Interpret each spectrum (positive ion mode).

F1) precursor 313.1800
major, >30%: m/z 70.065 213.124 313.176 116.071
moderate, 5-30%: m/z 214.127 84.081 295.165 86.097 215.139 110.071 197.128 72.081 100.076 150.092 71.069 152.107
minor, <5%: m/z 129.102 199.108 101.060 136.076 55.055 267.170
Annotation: Fragments with one fitting formula: 152.107 C9H14NO+, 150.092 C9H12NO+, 110.071 C5H8N3+, 100.076 C5H10NO+, 86.097 C5H12N+, 84.081 C5H10N+, 72.081 C4H10N+, 70.065 C4H8N+. Often a marker: 70.065 (proline immonium); isomers are possible. Eluted at 36 s.

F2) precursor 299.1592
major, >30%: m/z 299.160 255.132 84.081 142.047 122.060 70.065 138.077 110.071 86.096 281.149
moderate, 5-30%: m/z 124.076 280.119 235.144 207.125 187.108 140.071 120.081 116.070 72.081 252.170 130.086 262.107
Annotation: Mass differences fit H2O to 281.149, CH2O2 + H2O to 235.144. Fragments with one fitting formula: 140.071 C7H10NO2+, 130.086 C6H12NO2+, 124.076 C7H10NO+, 122.060 C7H8NO+, 120.081 C8H10N+, 116.070 C5H10NO2+, 110.071 C5H8N3+, 86.096 C5H12N+, 84.081 C5H10N+, 72.081 C4H10N+, 70.065 C4H8N+. Often a marker: 120.081 (phenylalanine immonium), 110.071 (histidine immonium), 86.096 (leucine or isoleucine immonium); isomers are possible. Eluted at 44 s.

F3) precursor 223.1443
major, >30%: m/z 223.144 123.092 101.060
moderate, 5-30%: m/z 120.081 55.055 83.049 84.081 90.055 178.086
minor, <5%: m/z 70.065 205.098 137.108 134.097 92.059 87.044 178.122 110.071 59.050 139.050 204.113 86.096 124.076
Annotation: Tentative composition C12H19N2O2+. Estimated probability 0.70. Eluted at 33 s.
Assigned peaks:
  55.055 C4H7+
  59.050 C3H7O+
  70.065 C4H8N+
  83.049 C5H7O+
  84.081 C5H10N+
  86.096 C5H12N+
  87.044 C4H7O2+
  90.055 C3H8NO2+
  101.060 C5H9O2+
  120.081 C8H10N+
  123.092 C7H11N2+
  124.076 C7H10NO+
  134.097 C9H12N+
  137.108 C8H13N2+
  139.050 C6H7N2O2+
  178.086 C10H12NO2+
  178.122 C11H16NO+
  223.144 C12H19N2O2+ precursor

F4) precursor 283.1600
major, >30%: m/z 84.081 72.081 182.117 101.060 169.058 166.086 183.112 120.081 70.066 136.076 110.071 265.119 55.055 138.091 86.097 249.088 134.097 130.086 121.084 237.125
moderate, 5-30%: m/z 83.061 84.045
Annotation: Fragments with one fitting formula: 138.091 C8H12NO+, 136.076 C8H10NO+, 134.097 C9H12N+, 120.081 C8H10N+, 110.071 C5H8N3+, 86.097 C5H12N+, 84.081 C5H10N+, 84.045 C4H6NO+, 83.061 C4H7N2+, 72.081 C4H10N+, 70.066 C4H8N+, 55.055 C4H7+. Often a marker: 136.076 (tyrosine immonium), 120.081 (phenylalanine immonium), 110.071 (histidine immonium); isomers are possible. Eluted at 37 s.

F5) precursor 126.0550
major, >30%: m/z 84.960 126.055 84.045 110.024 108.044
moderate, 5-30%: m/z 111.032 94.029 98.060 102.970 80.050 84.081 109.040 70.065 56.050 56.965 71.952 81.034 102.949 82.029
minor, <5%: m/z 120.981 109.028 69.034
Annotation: The ion is C6H8NO2+. A better scan would help confirm this. Estimated probability 0.91. Eluted at 37 s.
Chance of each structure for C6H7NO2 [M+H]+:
  0.15 4-Aminocatechol, Nc1ccc(O)c(O)c1
  0.04 aminohydroquinone, Nc1cc(O)ccc1O
  0.81 not listed
Assigned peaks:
  56.050 C3H6N+
  69.034 C4H5O+
  70.065 C4H8N+
  80.050 C5H6N+
  81.034 C5H5O+
  82.029 C4H4NO+
  84.045 C4H6NO+
  94.029 C5H4NO+
  98.060 C5H8NO+
  108.044 C6H6NO+
  109.028 C6H5O2+
  110.024 C5H4NO2+
  111.032 C5H5NO2+•
  126.055 C6H8NO2+ precursor

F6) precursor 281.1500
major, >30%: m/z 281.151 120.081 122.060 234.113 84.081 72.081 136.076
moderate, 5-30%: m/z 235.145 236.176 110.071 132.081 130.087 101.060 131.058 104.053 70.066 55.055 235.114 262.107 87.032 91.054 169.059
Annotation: Tentative composition C14H21N2O4+. A better scan would help confirm this. Estimated probability 0.81. Eluted at 45 s.
Chance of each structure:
  0.18 Val-Tyr, CC(C)C(N)C(=O)NC(Cc1ccc(O)cc1)C(=O)O as [M+H]+
  0.07 NCCCC(NC(Cc1ccccc1)C(=O)O)C(=O)O as [M+H]+
  0.06 CCCNCC(=O)NC(Cc1ccc(O)cc1)C(=O)O as [M+H]+
  0.04 Tyrosyl-Valine, CC(C)C(NC(=O)C(N)Cc1ccc(O)cc1)C(=O)O as [M+H]+
  0.03 C[N+](C)(C)CC(=O)NC(Cc1ccc(O)cc1)C(=O)O as [M]+
  0.62 not listed
Assigned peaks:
  55.055 C4H7+
  70.066 C4H8N+
  72.081 C4H10N+
  84.081 C5H10N+
  91.054 C7H7+
  101.060 C5H9O2+
  120.081 C8H10N+
  122.060 C7H8NO+
  130.087 C6H12NO2+
  132.081 C9H10N+
  136.076 C8H10NO+
  234.113 C13H16NO3+
  235.145 C13H19N2O2+
  281.151 C14H21N2O4+ precursor

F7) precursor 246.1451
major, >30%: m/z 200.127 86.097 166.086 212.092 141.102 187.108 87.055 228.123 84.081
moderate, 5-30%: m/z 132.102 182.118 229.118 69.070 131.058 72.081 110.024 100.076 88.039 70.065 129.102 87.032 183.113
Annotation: C10H20N3O4+; most likely C10H19N3O4 as [M+H]+. No structure assigned. Estimated probability 0.98. Eluted at 33 s.
Assigned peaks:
  69.070 C5H9+
  70.065 C4H8N+
  72.081 C4H10N+
  84.081 C5H10N+
  86.097 C5H12N+
  87.055 C3H7N2O+
  88.039 C3H6NO2+
  100.076 C5H10NO+
  110.024 C5H4NO2+
  129.102 C6H13N2O+
  132.102 C6H14NO2+
  141.102 C7H13N2O+
  166.086 C9H12NO2+
  183.113 C9H15N2O2+
  187.108 C8H15N2O3+
  229.118 C10H17N2O4+

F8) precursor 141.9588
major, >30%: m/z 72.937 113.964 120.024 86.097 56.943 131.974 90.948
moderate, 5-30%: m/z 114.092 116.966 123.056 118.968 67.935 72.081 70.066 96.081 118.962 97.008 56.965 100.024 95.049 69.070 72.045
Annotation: Likely iron adduct ion: FeC3H4NO2+. Estimated probability 0.97. Eluted at 42 s.

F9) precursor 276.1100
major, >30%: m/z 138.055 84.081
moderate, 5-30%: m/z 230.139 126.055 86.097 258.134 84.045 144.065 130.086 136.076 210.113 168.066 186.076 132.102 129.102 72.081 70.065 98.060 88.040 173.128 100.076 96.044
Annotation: Fragments with one fitting formula: 168.066 C8H10NO3+, 144.065 C6H10NO3+, 138.055 C7H8NO2+, 136.076 C8H10NO+, 132.102 C6H14NO2+, 130.086 C6H12NO2+, 129.102 C6H13N2O+, 126.055 C6H8NO2+, 100.076 C5H10NO+, 98.060 C5H8NO+, 96.044 C5H6NO+, 88.040 C3H6NO2+, 86.097 C5H12N+, 84.081 C5H10N+, 84.045 C4H6NO+, 72.081 C4H10N+, 70.065 C4H8N+. Often a marker: 136.076 (tyrosine immonium), 86.097 (leucine or isoleucine immonium), 84.081 (lysine or pipecolate immonium); isomers are possible. Eluted at 31 s.

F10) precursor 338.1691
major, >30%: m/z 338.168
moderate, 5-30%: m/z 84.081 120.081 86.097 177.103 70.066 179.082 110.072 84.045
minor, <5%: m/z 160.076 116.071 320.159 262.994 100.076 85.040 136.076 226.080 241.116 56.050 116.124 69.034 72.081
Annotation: Mass differences fit H2O to 320.159. Fragments with one fitting formula: 136.076 C8H10NO+, 120.081 C8H10N+, 116.071 C5H10NO2+, 100.076 C5H10NO+, 86.097 C5H12N+, 85.040 C3H5N2O+, 84.081 C5H10N+, 84.045 C4H6NO+, 72.081 C4H10N+, 70.066 C4H8N+, 69.034 C4H5O+, 56.050 C3H6N+. Often a marker: 120.081 (phenylalanine immonium), 86.097 (leucine or isoleucine immonium), 84.081 (lysine or pipecolate immonium); isomers are possible. Eluted at 42 s.

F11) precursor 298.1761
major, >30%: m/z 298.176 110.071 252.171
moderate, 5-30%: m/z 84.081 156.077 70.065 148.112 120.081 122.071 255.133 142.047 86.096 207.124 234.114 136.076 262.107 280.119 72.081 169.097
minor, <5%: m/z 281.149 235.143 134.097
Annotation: C14H24N3O4+; most likely C14H23N3O4 as [M+H]+. No structure assigned. Likely class: Carboxylic acids and derivatives. A better scan would help confirm this. Estimated probability 0.74. Eluted at 47 s.
Assigned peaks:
  70.065 C4H8N+
  72.081 C4H10N+
  84.081 C5H10N+
  86.096 C5H12N+
  110.071 C5H8N3+
  120.081 C8H10N+
  122.071 C6H8N3+
  134.097 C9H12N+
  136.076 C8H10NO+
  148.112 C10H14N+
  156.077 C6H10N3O2+
  169.097 C8H13N2O2+
  252.171 C13H22N3O2+
  281.149 C14H21N2O4+
  298.176 C14H24N3O4+ precursor

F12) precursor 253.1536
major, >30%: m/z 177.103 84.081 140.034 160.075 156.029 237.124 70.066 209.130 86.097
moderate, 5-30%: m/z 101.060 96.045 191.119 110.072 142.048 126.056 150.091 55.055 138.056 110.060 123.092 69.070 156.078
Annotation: Formula candidates: C13H21N2O3+ 0.13. Fragments with one fitting formula: 150.091 C9H12NO+, 140.034 C6H6NO3+, 138.056 C7H8NO2+, 126.056 C6H8NO2+, 123.092 C7H11N2+, 110.060 C6H8NO+, 101.060 C5H9O2+, 96.045 C5H6NO+, 86.097 C5H12N+, 84.081 C5H10N+, 70.066 C4H8N+, 69.070 C5H9+, 55.055 C4H7+. Often a marker: 86.097 (leucine or isoleucine immonium), 84.081 (lysine or pipecolate immonium), 70.066 (proline immonium); isomers are possible. Eluted at 41 s.

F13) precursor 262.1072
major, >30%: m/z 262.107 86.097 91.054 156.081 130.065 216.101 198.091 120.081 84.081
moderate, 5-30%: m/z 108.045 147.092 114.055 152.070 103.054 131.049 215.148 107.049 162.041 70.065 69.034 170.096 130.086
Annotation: The ion is C14H16NO4+. Estimated probability 0.99. Eluted at 32 s.
Assigned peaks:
  69.034 C4H5O+
  70.065 C4H8N+
  84.081 C5H10N+
  91.054 C7H7+
  103.054 C8H7+
  107.049 C7H7O+
  108.045 C6H6NO+
  114.055 C5H8NO2+
  120.081 C8H10N+
  130.065 C9H8N+
  130.086 C6H12NO2+
  131.049 C9H7O+
  152.070 C8H10NO2+
  156.081 C11H10N+
  170.096 C12H12N+
  198.091 C13H12NO+
  216.101 C13H14NO2+
  262.107 C14H16NO4+ precursor

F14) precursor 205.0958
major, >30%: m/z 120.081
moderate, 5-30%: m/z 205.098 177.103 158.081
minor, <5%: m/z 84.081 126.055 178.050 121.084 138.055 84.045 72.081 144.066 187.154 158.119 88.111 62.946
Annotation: Fragments with one fitting formula: 158.081 C7H12NO3+, 120.081 C8H10N+. Often a marker: 120.081 (phenylalanine immonium); isomers are possible. Eluted at 49 s.

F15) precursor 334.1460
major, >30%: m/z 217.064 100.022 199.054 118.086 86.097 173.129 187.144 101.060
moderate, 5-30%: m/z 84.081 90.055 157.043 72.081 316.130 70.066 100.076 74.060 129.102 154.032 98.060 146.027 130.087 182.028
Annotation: Fragments with one fitting formula: 130.087 C6H12NO2+, 129.102 C6H13N2O+, 118.086 C5H12NO2+, 101.060 C5H9O2+, 100.076 C5H10NO+, 98.060 C5H8NO+, 90.055 C3H8NO2+, 86.097 C5H12N+, 84.081 C5H10N+, 74.060 C3H8NO+, 72.081 C4H10N+, 70.066 C4H8N+. Often a marker: 86.097 (leucine or isoleucine immonium), 84.081 (lysine or pipecolate immonium); isomers are possible. Eluted at 28 s.

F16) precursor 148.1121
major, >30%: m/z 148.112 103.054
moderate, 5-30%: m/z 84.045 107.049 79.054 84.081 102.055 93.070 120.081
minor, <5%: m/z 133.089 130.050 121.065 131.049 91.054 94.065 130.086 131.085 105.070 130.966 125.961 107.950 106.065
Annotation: Tentative composition C10H14N+. Possibly formed in the source. Estimated probability 0.57. Eluted at 32 s.
Assigned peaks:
  79.054 C6H7+
  84.081 C5H10N+
  91.054 C7H7+
  93.070 C7H9+
  94.065 C6H8N+
  103.054 C8H7+
  120.081 C8H10N+
  131.085 C10H11+
  148.112 C10H14N+ precursor

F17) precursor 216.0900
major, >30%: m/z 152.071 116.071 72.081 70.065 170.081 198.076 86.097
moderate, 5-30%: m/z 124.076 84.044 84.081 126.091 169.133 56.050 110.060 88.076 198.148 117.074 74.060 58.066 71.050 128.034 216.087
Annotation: Fragments with one fitting formula: 126.091 C7H12NO+, 124.076 C7H10NO+, 110.060 C6H8NO+, 88.076 C4H10NO+, 86.097 C5H12N+, 84.081 C5H10N+, 84.044 C4H6NO+, 74.060 C3H8NO+, 72.081 C4H10N+, 71.050 C4H7O+, 70.065 C4H8N+, 58.066 C3H8N+, 56.050 C3H6N+. Often a marker: 86.097 (leucine or isoleucine immonium), 84.081 (lysine or pipecolate immonium), 84.044 (glutamate or glutamine fragment); isomers are possible. Eluted at 38 s.

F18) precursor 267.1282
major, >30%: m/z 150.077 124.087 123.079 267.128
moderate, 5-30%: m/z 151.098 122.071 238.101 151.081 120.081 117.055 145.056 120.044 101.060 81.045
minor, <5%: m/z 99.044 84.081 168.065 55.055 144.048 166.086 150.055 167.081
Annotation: Tentative composition C12H19N4OS+. A better scan would help confirm this. Estimated probability 0.72. Eluted at 29 s.
Assigned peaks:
  55.055 C4H7+
  81.045 C4H5N2+
  84.081 C5H10N+
  120.044 C7H6NO+
  120.081 C8H10N+
  122.071 C6H8N3+
  123.079 C6H9N3+•
  124.087 C6H10N3+
  151.098 C7H11N4+
  238.101 C11H16N3OS+
  267.128 C12H19N4OS+ precursor

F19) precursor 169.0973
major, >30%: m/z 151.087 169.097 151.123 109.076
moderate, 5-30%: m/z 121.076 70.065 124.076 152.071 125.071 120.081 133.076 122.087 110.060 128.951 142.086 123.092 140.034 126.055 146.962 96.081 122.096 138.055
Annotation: C8H13N2O2+; most likely C8H12N2O2 as [M+H]+. No structure assigned. Estimated probability 0.80. Eluted at 33 s.
Assigned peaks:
  70.065 C4H8N+
  96.081 C6H10N+
  109.076 C6H9N2+
  110.060 C6H8NO+
  121.076 C7H9N2+
  123.092 C7H11N2+
  124.076 C7H10NO+
  125.071 C6H9N2O+
  126.055 C6H8NO2+
  133.076 C8H9N2+
  138.055 C7H8NO2+
  142.086 C7H12NO2+
  151.087 C8H11N2O+
  152.071 C8H10NO2+
  169.097 C8H13N2O2+ precursor

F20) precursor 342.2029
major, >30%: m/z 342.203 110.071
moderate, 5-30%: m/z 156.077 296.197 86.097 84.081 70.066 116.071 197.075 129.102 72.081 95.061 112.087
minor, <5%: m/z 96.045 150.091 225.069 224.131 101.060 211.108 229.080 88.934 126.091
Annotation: C16H28N3O5+; most likely C16H27N3O5 as [M+H]+. No structure assigned. A better scan would help confirm this. Estimated probability 0.74. Eluted at 41 s.
Chance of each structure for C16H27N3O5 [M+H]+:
  0.06 CCC(C)C(NC(=O)C1CC(O)CN1C(=O)C1CCCN1)C(=O)O (in silico)
  0.04 CC(C)CC(NC(=O)C1CC(O)CN1C(=O)C1CCCN1)C(=O)O (in silico)
  0.90 not listed
Assigned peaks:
  70.066 C4H8N+
  72.081 C4H10N+
  84.081 C5H10N+
  86.097 C5H12N+
  95.061 C5H7N2+
  96.045 C5H6NO+
  101.060 C5H9O2+
  110.071 C5H8N3+
  112.087 C5H10N3+
  116.071 C5H10NO2+
  129.102 C6H13N2O+
  150.091 C9H12NO+
  156.077 C6H10N3O2+
  211.108 C10H15N2O3+
  296.197 C15H26N3O3+
  342.203 C16H28N3O5+ precursor

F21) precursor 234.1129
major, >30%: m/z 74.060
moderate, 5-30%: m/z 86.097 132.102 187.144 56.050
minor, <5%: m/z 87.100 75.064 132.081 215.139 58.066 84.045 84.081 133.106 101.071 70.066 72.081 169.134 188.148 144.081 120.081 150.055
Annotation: Formula candidates: C13H16NO3+ 0.66. If right, neutral C13H15NO3, [M+H]+. Under C13H16NO3+: assigned ions: 86.097 C5H12N+, 74.060 C3H8NO+, 56.050 C3H6N+. Eluted at 39 s.

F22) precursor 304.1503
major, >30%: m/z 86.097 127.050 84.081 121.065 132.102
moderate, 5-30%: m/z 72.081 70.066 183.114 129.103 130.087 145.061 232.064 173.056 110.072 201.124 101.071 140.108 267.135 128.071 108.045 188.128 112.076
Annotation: C12H22N3O6+; most likely C12H21N3O6 as [M+H]+. No structure assigned. Estimated probability 0.90. Eluted at 39 s.
Chance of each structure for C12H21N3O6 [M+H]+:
  0.08 Gly-Asp-Ile, CCC(C)C(NC(=O)C(CC(=O)O)NC(=O)CN)C(=O)O
  0.06 Gly-Asp-Leu, CC(C)CC(NC(=O)C(CC(=O)O)NC(=O)CN)C(=O)O
  0.03 Asp-Gly-Leu, CC(C)CC(NC(=O)CNC(=O)C(N)CC(=O)O)C(=O)O
  0.83 not listed
Assigned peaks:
  70.066 C4H8N+
  72.081 C4H10N+
  84.081 C5H10N+
  86.097 C5H12N+
  101.071 C4H9N2O+
  108.045 C6H6NO+
  110.072 C5H8N3+
  112.076 C6H10NO+
  121.065 C8H9O+
  127.050 C5H7N2O2+
  128.071 C6H10NO2+
  129.103 C6H13N2O+
  130.087 C6H12NO2+
  132.102 C6H14NO2+
  140.108 C8H14NO+
  145.061 C5H9N2O3+
  173.056 C6H9N2O4+
  183.114 C9H15N2O2+
  188.128 C9H18NO3+
  201.124 C9H17N2O3+

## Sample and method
Source: Mus musculus
Instrument: Q Exactive
Sample metadata: time: necropsy; method: C18 reverse phase, positive mode, Q Exactive; sleep: sleep deprivation; extract: methanol-water (1:1); material: stool; strain: C57BL/6N; treatment: MV; latitude and longitude as deposited: 42.06 N, 87.67 W
Data set: ONR Primary - Stool
Tags: sleep, GNPS, ONR, Stool, Metabolomics
Accession: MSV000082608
